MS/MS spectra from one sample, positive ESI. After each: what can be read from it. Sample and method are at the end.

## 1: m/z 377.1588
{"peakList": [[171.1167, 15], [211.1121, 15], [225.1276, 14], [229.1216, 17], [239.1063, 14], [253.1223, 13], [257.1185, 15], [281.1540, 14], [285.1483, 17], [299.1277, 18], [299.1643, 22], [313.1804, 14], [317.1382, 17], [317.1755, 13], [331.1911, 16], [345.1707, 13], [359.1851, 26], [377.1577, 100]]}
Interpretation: Ion formula C20H25O7+; adduct and structure open. Possibly formed in the source. (p = 1.00). It comes off at 7.8 min.
Peaks: m/z 377.1577 C20H25O7+ (precursor) | m/z 317.1382 C18H21O5+ | m/z 299.1643 C19H23O3+ | m/z 299.1277 C18H19O4+ | m/z 285.1483 C18H21O3+ | m/z 281.1540 C19H21O2+ | m/z 253.1223 C17H17O2+ | m/z 239.1063 C16H15O2+ | m/z 229.1216 C15H17O2+ | m/z 225.1276 C16H17O+ | m/z 211.1121 C15H15O+ | m/z 171.1167 C13H15+

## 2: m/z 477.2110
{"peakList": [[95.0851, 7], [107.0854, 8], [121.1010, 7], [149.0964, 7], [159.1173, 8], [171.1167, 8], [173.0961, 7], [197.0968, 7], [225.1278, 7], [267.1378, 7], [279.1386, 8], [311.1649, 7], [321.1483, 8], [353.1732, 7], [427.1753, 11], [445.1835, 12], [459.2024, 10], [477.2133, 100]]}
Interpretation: Best ion formula, uncertain: C25H33O9+. (p = 0.57). It comes off at 8.0 min.
Peaks: m/z 477.2133 C25H33O9+ (precursor) | m/z 459.2024 C25H31O8+ | m/z 427.1753 C24H27O7+ | m/z 311.1649 C20H23O3+ | m/z 279.1386 C19H19O2+ | m/z 267.1378 C18H19O2+ | m/z 225.1278 C16H17O+ | m/z 197.0968 C14H13O+ | m/z 173.0961 C12H13O+ | m/z 171.1167 C13H15+ | m/z 159.1173 C12H15+ | m/z 149.0964 C10H13O+ | m/z 121.1010 C9H13+ | m/z 107.0854 C8H11+ | m/z 95.0851 C7H11+

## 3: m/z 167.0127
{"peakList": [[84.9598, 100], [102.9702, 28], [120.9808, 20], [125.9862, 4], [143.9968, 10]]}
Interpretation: Likely inorganic or metal-containing ion. (p = 0.80). It comes off at 7.8 min.

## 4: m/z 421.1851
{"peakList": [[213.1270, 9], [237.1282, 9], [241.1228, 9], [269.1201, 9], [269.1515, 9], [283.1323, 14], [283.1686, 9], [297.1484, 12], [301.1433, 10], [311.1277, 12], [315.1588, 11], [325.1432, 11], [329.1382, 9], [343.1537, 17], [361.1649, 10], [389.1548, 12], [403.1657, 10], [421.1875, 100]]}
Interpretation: Ion C22H29O8+, likely [M+H]+ of C22H28O8; structure open. (p = 0.88). It comes off at 8.0 min.
Peaks: m/z 421.1875 C22H29O8+ (precursor) | m/z 361.1649 C20H25O6+ | m/z 343.1537 C20H23O5+ | m/z 329.1382 C19H21O5+ | m/z 325.1432 C20H21O4+ | m/z 315.1588 C19H23O4+ | m/z 311.1277 C19H19O4+ | m/z 301.1433 C18H21O4+ | m/z 297.1484 C19H21O3+ | m/z 283.1686 C19H23O2+ | m/z 283.1323 C18H19O3+ | m/z 241.1228 C16H17O2+ | m/z 237.1282 C17H17O+ | m/z 213.1270 C15H17O+

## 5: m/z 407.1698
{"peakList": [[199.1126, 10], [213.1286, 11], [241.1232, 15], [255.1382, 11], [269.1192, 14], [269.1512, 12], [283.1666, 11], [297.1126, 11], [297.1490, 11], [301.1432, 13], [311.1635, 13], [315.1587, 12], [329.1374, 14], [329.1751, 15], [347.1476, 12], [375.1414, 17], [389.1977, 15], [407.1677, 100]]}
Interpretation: Ion C21H27O8+, likely [M+H]+ of C21H26O8; structure open. (p = 0.87). It comes off at 7.7 min.
Peaks: m/z 407.1677 C21H27O8+ (precursor) | m/z 329.1751 C20H25O4+ | m/z 329.1374 C19H21O5+ | m/z 315.1587 C19H23O4+ | m/z 311.1635 C20H23O3+ | m/z 301.1432 C18H21O4+ | m/z 297.1490 C19H21O3+ | m/z 297.1126 C18H17O4+ | m/z 255.1382 C17H19O2+ | m/z 241.1232 C16H17O2+ | m/z 199.1126 C14H15O+
Chance of each structure for C21H26O8 [M+H]+: Ailantinol A, COC(=O)C(C)C1CC(=O)OC2CC3C(C)=CC(=O)C(O)C3(C)C3C(=O)OCC213: 0.10 | none of these: 0.90

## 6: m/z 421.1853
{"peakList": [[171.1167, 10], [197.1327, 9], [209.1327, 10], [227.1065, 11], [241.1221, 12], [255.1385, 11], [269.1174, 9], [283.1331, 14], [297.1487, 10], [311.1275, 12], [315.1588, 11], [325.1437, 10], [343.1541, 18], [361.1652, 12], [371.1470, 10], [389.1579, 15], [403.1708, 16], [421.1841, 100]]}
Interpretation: Ion C22H29O8+, likely [M+H]+ of C22H28O8; structure open. (p = 0.87). It comes off at 7.7 min.
Peaks: m/z 421.1841 C22H29O8+ (precursor) | m/z 361.1652 C20H25O6+ | m/z 343.1541 C20H23O5+ | m/z 325.1437 C20H21O4+ | m/z 315.1588 C19H23O4+ | m/z 311.1275 C19H19O4+ | m/z 297.1487 C19H21O3+ | m/z 283.1331 C18H19O3+ | m/z 269.1174 C17H17O3+ | m/z 255.1385 C17H19O2+ | m/z 241.1221 C16H17O2+ | m/z 227.1065 C15H15O2+ | m/z 209.1327 C16H17+ | m/z 197.1327 C15H17+ | m/z 171.1167 C13H15+

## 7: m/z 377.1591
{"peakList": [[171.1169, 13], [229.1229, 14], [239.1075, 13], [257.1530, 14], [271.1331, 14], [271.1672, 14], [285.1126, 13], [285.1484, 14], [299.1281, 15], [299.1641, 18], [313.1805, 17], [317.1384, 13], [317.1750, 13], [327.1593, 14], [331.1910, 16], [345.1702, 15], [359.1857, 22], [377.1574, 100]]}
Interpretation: Ion formula C20H25O7+; adduct and structure open. Possibly formed in the source. (p = 1.00). It comes off at 7.9 min.
Peaks: m/z 377.1574 C20H25O7+ (precursor) | m/z 317.1384 C18H21O5+ | m/z 299.1641 C19H23O3+ | m/z 299.1281 C18H19O4+ | m/z 285.1484 C18H21O3+ | m/z 285.1126 C17H17O4+ | m/z 271.1331 C17H19O3+ | m/z 257.1530 C17H21O2+ | m/z 239.1075 C16H15O2+ | m/z 229.1229 C15H17O2+ | m/z 171.1169 C13H15+

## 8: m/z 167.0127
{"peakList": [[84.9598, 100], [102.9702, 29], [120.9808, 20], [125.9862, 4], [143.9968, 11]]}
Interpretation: Likely inorganic or metal-containing ion. (p = 0.80). It comes off at 8.0 min.

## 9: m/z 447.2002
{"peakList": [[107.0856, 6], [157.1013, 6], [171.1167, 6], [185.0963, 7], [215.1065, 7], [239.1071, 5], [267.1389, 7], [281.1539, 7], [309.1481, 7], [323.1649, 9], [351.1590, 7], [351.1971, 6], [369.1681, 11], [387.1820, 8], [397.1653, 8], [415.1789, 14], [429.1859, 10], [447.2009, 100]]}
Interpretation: Ion formula C24H31O8+; adduct and structure open. This scan alone may not settle the call. (p = 0.96). It comes off at 8.0 min.
Peaks: m/z 447.2009 C24H31O8+ (precursor) | m/z 397.1653 C23H25O6+ | m/z 351.1590 C22H23O4+ | m/z 323.1649 C21H23O3+ | m/z 309.1481 C20H21O3+ | m/z 281.1539 C19H21O2+ | m/z 267.1389 C18H19O2+ | m/z 239.1071 C16H15O2+ | m/z 215.1065 C14H15O2+ | m/z 185.0963 C13H13O+ | m/z 171.1167 C13H15+ | m/z 157.1013 C12H13+ | m/z 107.0856 C8H11+

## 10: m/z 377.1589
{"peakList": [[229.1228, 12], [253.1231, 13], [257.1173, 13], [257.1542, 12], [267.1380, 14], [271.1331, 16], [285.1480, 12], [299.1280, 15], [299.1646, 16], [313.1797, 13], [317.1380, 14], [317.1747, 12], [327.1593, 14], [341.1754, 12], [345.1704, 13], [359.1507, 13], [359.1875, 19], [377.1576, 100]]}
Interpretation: Ion formula C20H25O7+; adduct and structure open. Possibly formed in the source. (p = 1.00). It comes off at 7.7 min.
Peaks: m/z 377.1576 C20H25O7+ (precursor) | m/z 317.1380 C18H21O5+ | m/z 299.1646 C19H23O3+ | m/z 299.1280 C18H19O4+ | m/z 285.1480 C18H21O3+ | m/z 271.1331 C17H19O3+ | m/z 267.1380 C18H19O2+ | m/z 257.1542 C17H21O2+ | m/z 257.1173 C16H17O3+ | m/z 253.1231 C17H17O2+ | m/z 229.1228 C15H17O2+

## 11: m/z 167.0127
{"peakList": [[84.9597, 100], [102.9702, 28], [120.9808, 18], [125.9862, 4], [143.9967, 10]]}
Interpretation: Likely inorganic or metal-containing ion. (p = 0.80). It comes off at 7.9 min.

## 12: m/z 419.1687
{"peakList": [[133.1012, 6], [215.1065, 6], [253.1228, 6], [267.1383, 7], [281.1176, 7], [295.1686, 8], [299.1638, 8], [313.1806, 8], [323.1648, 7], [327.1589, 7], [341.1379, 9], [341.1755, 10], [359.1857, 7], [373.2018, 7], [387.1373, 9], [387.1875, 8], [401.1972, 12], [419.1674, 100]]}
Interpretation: Best ion formula, uncertain: C22H27O8+. Another ion of the same compound would help confirm this. (p = 0.59). It comes off at 8.0 min.
Peaks: m/z 419.1674 C22H27O8+ (precursor) | m/z 341.1755 C21H25O4+ | m/z 341.1379 C20H21O5+ | m/z 327.1589 C20H23O4+ | m/z 323.1648 C21H23O3+ | m/z 313.1806 C20H25O3+ | m/z 299.1638 C19H23O3+ | m/z 295.1686 C20H23O2+ | m/z 281.1176 C18H17O3+ | m/z 267.1383 C18H19O2+ | m/z 253.1228 C17H17O2+ | m/z 215.1065 C14H15O2+ | m/z 133.1012 C10H13+

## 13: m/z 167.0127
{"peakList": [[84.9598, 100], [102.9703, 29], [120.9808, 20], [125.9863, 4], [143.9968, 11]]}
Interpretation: Likely inorganic or metal-containing ion. (p = 0.80). It comes off at 7.7 min.

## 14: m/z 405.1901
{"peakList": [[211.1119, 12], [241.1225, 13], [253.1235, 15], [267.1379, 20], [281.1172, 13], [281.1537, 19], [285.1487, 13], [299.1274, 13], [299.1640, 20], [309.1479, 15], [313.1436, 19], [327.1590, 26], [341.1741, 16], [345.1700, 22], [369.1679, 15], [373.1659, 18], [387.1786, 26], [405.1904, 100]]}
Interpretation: Ion C22H29O7+, likely [M+H]+ of C22H28O7; structure open. (p = 0.84). It comes off at 7.9 min.
Peaks: m/z 405.1904 C22H29O7+ (precursor) | m/z 345.1700 C20H25O5+ | m/z 341.1741 C21H25O4+ | m/z 327.1590 C20H23O4+ | m/z 313.1436 C19H21O4+ | m/z 309.1479 C20H21O3+ | m/z 299.1640 C19H23O3+ | m/z 299.1274 C18H19O4+ | m/z 285.1487 C18H21O3+ | m/z 281.1537 C19H21O2+ | m/z 267.1379 C18H19O2+ | m/z 241.1225 C16H17O2+ | m/z 211.1119 C15H15O+

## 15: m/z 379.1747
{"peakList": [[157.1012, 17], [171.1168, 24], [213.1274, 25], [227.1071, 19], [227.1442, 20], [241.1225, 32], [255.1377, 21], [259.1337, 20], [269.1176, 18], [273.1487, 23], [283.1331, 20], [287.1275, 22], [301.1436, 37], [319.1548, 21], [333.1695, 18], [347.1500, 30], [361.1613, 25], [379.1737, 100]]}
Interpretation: Ion C20H27O7+, likely [M+H]+ of C20H26O7; structure open. (p = 0.86). It comes off at 8.0 min.
Peaks: m/z 379.1737 C20H27O7+ (precursor) | m/z 333.1695 C19H25O5+ | m/z 319.1548 C18H23O5+ | m/z 301.1436 C18H21O4+ | m/z 287.1275 C17H19O4+ | m/z 283.1331 C18H19O3+ | m/z 273.1487 C17H21O3+ | m/z 269.1176 C17H17O3+ | m/z 259.1337 C16H19O3+ | m/z 255.1377 C17H19O2+ | m/z 241.1225 C16H17O2+ | m/z 227.1071 C15H15O2+ | m/z 213.1274 C15H17O+ | m/z 171.1168 C13H15+ | m/z 157.1012 C12H13+

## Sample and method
Source given for the study: environmental samples
Instrument: Q Exactive
Preparation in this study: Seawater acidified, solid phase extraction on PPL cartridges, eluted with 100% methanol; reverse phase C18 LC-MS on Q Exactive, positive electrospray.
Sample metadata: method: C18 reverse phase, Q Exactive, positive ESI; material: dissolved organic matter from seawater (PPL extract); extract: solid phase extraction (PPL), methanol
Project: Lab ETNP 2017 and 2018
